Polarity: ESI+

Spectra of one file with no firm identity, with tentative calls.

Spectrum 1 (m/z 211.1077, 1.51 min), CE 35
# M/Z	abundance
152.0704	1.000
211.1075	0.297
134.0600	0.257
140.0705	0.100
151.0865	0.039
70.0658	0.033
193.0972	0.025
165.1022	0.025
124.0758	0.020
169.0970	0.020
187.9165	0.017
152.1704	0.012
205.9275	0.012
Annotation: [M+H]+ of C10H14N2O3; best candidate, uncertain: CC(=O)NCc1c(CO)cnc(C)c1O. Class: Pyridines and derivatives.
Assigned peaks: 211.1075: C10H15N2O3+ (precursor); 152.0704: C8H10NO2+ (C2H5NO lost); 140.0705: C7H10NO2+ (C3H5NO lost); 134.0600: C8H8NO+ (C2H7NO2 lost)
Possible structures for C10H14N2O3 [M+H]+ (probability): CC(=O)NCc1c(CO)cnc(C)c1O: 64%; CC(=O)NCc1c(C)cc(C)n(O)c1=O: 4%; CC(=O)OCc1cnc(C)c(O)c1CN: 4%; none of these: 28%

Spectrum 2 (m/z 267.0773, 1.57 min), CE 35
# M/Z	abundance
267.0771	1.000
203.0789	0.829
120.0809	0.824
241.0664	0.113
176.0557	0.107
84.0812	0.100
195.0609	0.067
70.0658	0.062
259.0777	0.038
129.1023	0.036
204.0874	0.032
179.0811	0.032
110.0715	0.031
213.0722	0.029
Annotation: Ion formula probably C10H16N2NaO3S+.
Assigned peaks: 267.0771: C10H16N2NaO3S+ (precursor); 203.0789: C9H12N2NaO2+ (CH4OS lost); 176.0557: C7H9N2NaO2+•; 129.1023: C6H13N2O+ (C4H3NaO2S lost); 120.0809: C8H10N+ (C2H6NNaO3S lost); 84.0812: C5H10N+ (C5H6NNaO3S lost); 70.0658: C4H8N+ (C6H8NNaO3S lost)
Possible structures for C10H16N2O3S [M+Na]+ (probability): Cyclo(L-Pro-OMet), C[S+]([O-])CCC1NC(=O)C2CCCN2C1=O: 45%; none of these: 55%

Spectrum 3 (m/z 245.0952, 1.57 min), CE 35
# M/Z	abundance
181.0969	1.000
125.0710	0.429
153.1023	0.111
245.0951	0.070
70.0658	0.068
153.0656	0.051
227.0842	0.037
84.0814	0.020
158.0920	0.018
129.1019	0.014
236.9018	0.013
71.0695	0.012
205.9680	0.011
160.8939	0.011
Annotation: [M+H]+ of C10H16N2O3S; a weak lead is Cyclo(L-Pro-OMet), C[S+]([O-])CCC1NC(=O)C2CCCN2C1=O or something close to it. Class: Carboxylic acids and derivatives.
Assigned peaks: 245.0951: C10H17N2O3S+ (precursor); 181.0969: C9H13N2O2+ (CH4OS lost); 153.1023: C8H13N2O+ (C2H4O2S lost); 153.0656: C7H9N2O2+ (C3H8OS lost); 125.0710: C6H9N2O+ (C4H8O2S lost); 70.0658: C4H8N+ (C6H9NO3S lost)
Possible structures for C10H16N2O3S [M+H]+ (probability): Cyclo(L-Pro-OMet), C[S+]([O-])CCC1NC(=O)C2CCCN2C1=O: 65%; none of these: 35%

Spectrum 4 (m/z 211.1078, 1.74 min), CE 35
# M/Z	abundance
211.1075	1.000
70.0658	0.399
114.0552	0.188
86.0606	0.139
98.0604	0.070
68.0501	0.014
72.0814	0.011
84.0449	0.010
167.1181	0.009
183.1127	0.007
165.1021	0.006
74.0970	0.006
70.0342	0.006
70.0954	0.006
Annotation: [M+H]+ of C10H14N2O3; a weak lead is Cyclic-Pro-hyp, O=C1C2CC(O)CN2C(=O)C2CCCN12 or something close to it. Class: Carboxylic acids and derivatives.
Assigned peaks: 211.1075: C10H15N2O3+ (precursor); 114.0552: C5H8NO2+ (C5H7NO lost); 98.0604: C5H8NO+ (C5H7NO2 lost); 86.0606: C4H8NO+ (C6H7NO2 lost); 70.0658: C4H8N+ (C6H7NO3 lost)
Possible structures for C10H14N2O3 [M+H]+ (probability): Cyclic-Pro-hyp, O=C1C2CC(O)CN2C(=O)C2CCCN12: 60%; none of these: 40%

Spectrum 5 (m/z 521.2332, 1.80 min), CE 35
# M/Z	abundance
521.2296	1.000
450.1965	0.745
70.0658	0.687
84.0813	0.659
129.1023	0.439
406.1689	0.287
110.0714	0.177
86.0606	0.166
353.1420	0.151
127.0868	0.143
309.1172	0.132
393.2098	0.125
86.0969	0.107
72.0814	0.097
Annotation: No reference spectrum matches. No confident formula. By mass alone: 129.1023 C6H13N2O+, 127.0868 C6H11N2O+, 110.0714 C5H8N3+, 86.0969 C5H12N+, 86.0606 C4H8NO+, 84.0813 C5H10N+.

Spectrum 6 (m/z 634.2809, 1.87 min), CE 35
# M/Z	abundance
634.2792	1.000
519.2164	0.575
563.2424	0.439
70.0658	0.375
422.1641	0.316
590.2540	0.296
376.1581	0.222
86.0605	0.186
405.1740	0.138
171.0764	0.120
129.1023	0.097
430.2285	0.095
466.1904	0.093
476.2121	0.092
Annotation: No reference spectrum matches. No confident formula. By mass alone: 171.0764 C7H11N2O3+, 129.1023 C6H13N2O+, 86.0605 C4H8NO+.

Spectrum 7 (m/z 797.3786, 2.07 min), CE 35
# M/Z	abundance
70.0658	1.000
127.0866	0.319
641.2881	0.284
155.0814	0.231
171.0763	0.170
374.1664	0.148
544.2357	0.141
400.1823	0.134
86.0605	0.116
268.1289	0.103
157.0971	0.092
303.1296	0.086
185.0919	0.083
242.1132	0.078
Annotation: Ion formula probably C33H53N10O13+.
Assigned peaks: 641.2881: C26H41N8O11+ (C7H12N2O2 lost); 268.1289: C12H18N3O4+; 242.1132: C10H16N3O4+; 185.0919: C8H13N2O3+; 171.0763: C7H11N2O3+; 157.0971: C7H13N2O2+; 155.0814: C7H11N2O2+; 127.0866: C6H11N2O+; 86.0605: C4H8NO+; 70.0658: C4H8N+
Possible structures for C33H52N10O13 [M+H]+ (probability): CC(C)C(N)C(=O)NCC(=O)N1CCCC1C(=O)N1CC(O)CC1C(=O)NCC(=O)N1CCCC1C(=O)NC(CO)C(=O)NCC(=O)NC(CC(N)=O)C(=O)O (in silico): 13%; none of these: 87%

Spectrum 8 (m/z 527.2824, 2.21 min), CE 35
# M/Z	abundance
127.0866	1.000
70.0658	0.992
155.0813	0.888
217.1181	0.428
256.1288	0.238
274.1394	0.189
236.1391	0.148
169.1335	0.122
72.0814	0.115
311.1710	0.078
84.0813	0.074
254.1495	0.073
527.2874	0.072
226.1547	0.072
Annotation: Ion formula probably C23H39N6O8+.
Assigned peaks: 527.2874: C23H39N6O8+ (precursor); 274.1394: C11H20N3O5+; 256.1288: C11H18N3O4+; 254.1495: C12H20N3O3+; 236.1391: C12H18N3O2+; 226.1547: C11H20N3O2+; 217.1181: C9H17N2O4+; 169.1335: C9H17N2O+; 155.0813: C7H11N2O2+; 127.0866: C6H11N2O+; 84.0813: C5H10N+; 72.0814: C4H10N+; 70.0658: C4H8N+

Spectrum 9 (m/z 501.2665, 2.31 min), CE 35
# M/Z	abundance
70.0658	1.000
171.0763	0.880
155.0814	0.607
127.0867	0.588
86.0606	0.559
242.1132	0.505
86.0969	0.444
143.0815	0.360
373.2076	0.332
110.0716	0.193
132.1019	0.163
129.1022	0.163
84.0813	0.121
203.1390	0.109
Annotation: Ion C21H37N6O8+, likely [M+H]+ of C21H36N6O8; structure open. This scan alone may not settle the call.
Assigned peaks: 373.2076: C16H29N4O6+ (C5H8N2O2 lost); 242.1132: C10H16N3O4+; 203.1390: C9H19N2O3+; 171.0763: C7H11N2O3+; 155.0814: C7H11N2O2+; 143.0815: C6H11N2O2+; 132.1019: C6H14NO2+; 129.1022: C6H13N2O+; 127.0867: C6H11N2O+; 110.0716: C5H8N3+; 86.0969: C5H12N+; 86.0606: C4H8NO+; 84.0813: C5H10N+; 70.0658: C4H8N+

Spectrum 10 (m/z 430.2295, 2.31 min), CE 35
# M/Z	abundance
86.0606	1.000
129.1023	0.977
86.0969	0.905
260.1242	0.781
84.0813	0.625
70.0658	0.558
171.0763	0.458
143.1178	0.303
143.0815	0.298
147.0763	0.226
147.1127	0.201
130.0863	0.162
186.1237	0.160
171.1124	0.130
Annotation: Ion C18H32N5O7+, likely [M+H]+ of C18H31N5O7; structure open.
Assigned peaks: 260.1242: C10H18N3O5+ (C8H14N2O2 lost); 186.1237: C8H16N3O2+; 171.1124: C8H15N2O2+; 171.0763: C7H11N2O3+; 147.1127: C6H15N2O2+; 147.0763: C5H11N2O3+; 143.1178: C7H15N2O+; 143.0815: C6H11N2O2+; 130.0863: C6H12NO2+; 129.1023: C6H13N2O+; 86.0969: C5H12N+; 86.0606: C4H8NO+; 84.0813: C5H10N+; 70.0658: C4H8N+

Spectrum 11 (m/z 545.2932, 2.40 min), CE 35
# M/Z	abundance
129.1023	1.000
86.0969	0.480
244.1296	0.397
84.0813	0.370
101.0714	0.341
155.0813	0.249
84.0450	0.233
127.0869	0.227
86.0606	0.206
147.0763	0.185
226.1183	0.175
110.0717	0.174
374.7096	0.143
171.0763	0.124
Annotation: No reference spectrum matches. No confident formula. By mass alone: 171.0763 C7H11N2O3+, 155.0813 C7H11N2O2+, 147.0763 C5H11N2O3+, 129.1023 C6H13N2O+, 127.0869 C6H11N2O+, 110.0717 C5H8N3+, 101.0714 C4H9N2O+, 86.0969 C5H12N+, 86.0606 C4H8NO+, 84.0813 C5H10N+, 84.0450 C4H6NO+.

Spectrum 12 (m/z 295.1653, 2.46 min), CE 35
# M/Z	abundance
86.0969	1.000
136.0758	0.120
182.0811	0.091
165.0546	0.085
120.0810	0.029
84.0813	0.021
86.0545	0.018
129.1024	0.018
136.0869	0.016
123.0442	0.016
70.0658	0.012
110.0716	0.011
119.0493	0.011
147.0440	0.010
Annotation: [M+H]+ of C15H22N2O4; a weak lead is H-Leu-Tyr-OH, CC(C)CC(N)C(=O)NC(Cc1ccc(O)cc1)C(=O)O or something close to it. Class: Carboxylic acids and derivatives.
Assigned peaks: 182.0811: C9H12NO3+ (C6H11NO lost); 165.0546: C9H9O3+ (C6H14N2O lost); 136.0758: C8H10NO+ (C7H13NO3 lost); 86.0969: C5H12N+
Possible structures for C15H22N2O4 [M+H]+ (probability): H-Leu-Tyr-OH, CC(C)CC(N)C(=O)NC(Cc1ccc(O)cc1)C(=O)O: 65%; Ile-Tyr, CCC(C)C(N)C(=O)NC(Cc1ccc(O)cc1)C(=O)O: 11%; none of these: 24%

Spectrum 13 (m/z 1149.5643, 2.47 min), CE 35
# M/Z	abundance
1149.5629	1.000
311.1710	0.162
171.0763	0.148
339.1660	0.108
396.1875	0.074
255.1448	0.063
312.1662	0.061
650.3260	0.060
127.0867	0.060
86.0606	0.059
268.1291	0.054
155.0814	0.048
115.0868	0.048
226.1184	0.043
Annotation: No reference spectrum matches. No confident formula. By mass alone: 171.0763 C7H11N2O3+, 155.0814 C7H11N2O2+, 127.0867 C6H11N2O+, 115.0868 C5H11N2O+, 86.0606 C4H8NO+.

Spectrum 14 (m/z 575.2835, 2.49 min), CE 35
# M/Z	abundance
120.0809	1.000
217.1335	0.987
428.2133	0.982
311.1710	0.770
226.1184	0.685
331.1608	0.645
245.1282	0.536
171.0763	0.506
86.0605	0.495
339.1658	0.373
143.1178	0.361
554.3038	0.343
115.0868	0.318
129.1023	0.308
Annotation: Ion formula probably C27H39N6O8+. The call may need more than this one scan.
Assigned peaks: 428.2133: C18H30N5O7+ (C9H9NO lost); 339.1658: C15H23N4O5+; 331.1608: C13H23N4O6+; 245.1282: C14H17N2O2+; 226.1184: C10H16N3O3+; 217.1335: C13H17N2O+; 171.0763: C7H11N2O3+; 143.1178: C7H15N2O+; 129.1023: C6H13N2O+; 120.0809: C8H10N+; 115.0868: C5H11N2O+; 86.0605: C4H8NO+
Possible structures for C27H38N6O8 [M+H]+ (probability): NC(=O)CCC(NC(=O)C1CCCN1C(=O)C1CCCN1C(=O)C(N)Cc1ccccc1)C(=O)NC(CO)C(=O)O: 39%; none of these: 61%

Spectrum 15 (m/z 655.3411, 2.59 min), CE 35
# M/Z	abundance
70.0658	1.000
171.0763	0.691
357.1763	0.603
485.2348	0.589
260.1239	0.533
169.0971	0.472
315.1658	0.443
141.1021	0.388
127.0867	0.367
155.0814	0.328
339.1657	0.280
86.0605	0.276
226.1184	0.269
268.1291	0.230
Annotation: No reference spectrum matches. No confident formula. By mass alone: 171.0763 C7H11N2O3+, 169.0971 C8H13N2O2+, 155.0814 C7H11N2O2+, 141.1021 C7H13N2O+, 127.0867 C6H11N2O+, 86.0605 C4H8NO+.
